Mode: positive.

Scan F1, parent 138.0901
+++ > 20 %: [121.0865, 138.0905 [C8H12NO+ precursor]]
++ 5–20 %: [80.0499 [C5H6N+ (C3H6O lost)], 94.0646 [C6H8N+ (C2H4O lost)], 95.0727, 106.0633 [C7H8N+ (CH4O lost)], 109.0911, 120.0809 [C8H10N+ (H2O lost)], 123.0668, 136.0749]
What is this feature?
Likely formula C8H11NO ([M+H]+, ion C8H12NO+). A better scan would help confirm this. Eluted at 9.2 min.

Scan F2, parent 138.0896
+++ > 20 %: [121.0870, 138.0899 [C8H12NO+ precursor]]
++ 5–20 %: [94.0641 [C6H8N+ (C2H4O lost)], 95.0718, 106.0644 [C7H8N+ (CH4O lost)], 108.0801 [C7H10N+ (CH2O lost)], 110.0938, 120.0777, 123.0658, 136.1112]
Best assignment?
Likely formula C8H11NO ([M+H]+, ion C8H12NO+). Eluted at 9.2 min.
Ranked candidates for C8H11NO [M+H]+: 2-Methoxy-5-methylaniline, COc1ccc(C)cc1N (7%) | 1,2,3,4,5,6-hexahydro-7H-cyclopenta[b]pyridin-7-one, O=C1CCC2=C1NCCC2 (4%) | not listed (89%)

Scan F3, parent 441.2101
+++ > 20 %: [121.0630 [C8H9O+], 123.0411, 137.0561 [C6H10NaO2+], 181.0835, 209.0775, 223.0936, 237.1107, 251.1258 [C14H19O4+], 255.1187, 295.1501 [C14H24NaO5+]]
What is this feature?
Likely formula C20H34O9 ([M+Na]+, ion C20H34NaO9+). A better scan would help confirm this. Eluted at 9.1 min.

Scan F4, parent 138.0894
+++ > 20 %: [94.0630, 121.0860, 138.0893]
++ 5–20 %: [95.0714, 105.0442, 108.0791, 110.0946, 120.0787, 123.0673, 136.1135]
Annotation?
Likely formula C8H11NO ([M+H]+, ion C8H12NO+). Eluted at 9.1 min.

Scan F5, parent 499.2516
+++ > 20 %: [123.0402, 137.0560 [C6H10NaO2+], 179.0679, 181.0839, 195.0983 [C9H16NaO3+], 197.0783, 209.0775, 237.1104, 255.1215 [C13H19O5+], 295.1539 [C16H23O5+]]
What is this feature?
Best ion formula, uncertain: C23H40NaO10+. A better scan would help confirm this. Eluted at 9.1 min.

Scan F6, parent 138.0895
+++ > 20 %: [121.0881, 138.0899 [C8H12NO+ precursor]]
++ 5–20 %: [94.0631 [C6H8N+ (C2H4O lost)], 95.0713, 108.0782, 136.0741, 136.1109]
+ ≤ 5 %: [96.0772, 120.0775, 122.0978]
Which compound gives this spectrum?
Likely formula C8H11NO ([M+H]+, ion C8H12NO+). Eluted at 9.2 min.

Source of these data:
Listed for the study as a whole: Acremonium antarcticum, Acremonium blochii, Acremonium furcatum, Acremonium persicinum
MS platform: impact HD
Study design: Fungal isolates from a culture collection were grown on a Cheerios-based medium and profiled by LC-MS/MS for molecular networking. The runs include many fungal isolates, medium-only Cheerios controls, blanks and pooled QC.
Preparation in this study: Fungi grown on Cheerios-based medium, extracted, analysed by LC-MS/MS on a Bruker impact HD QTOF.
Sample: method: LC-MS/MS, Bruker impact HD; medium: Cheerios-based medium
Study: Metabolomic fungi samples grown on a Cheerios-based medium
Keywords: Metabolomic, fungi, Microbes, Cheerios
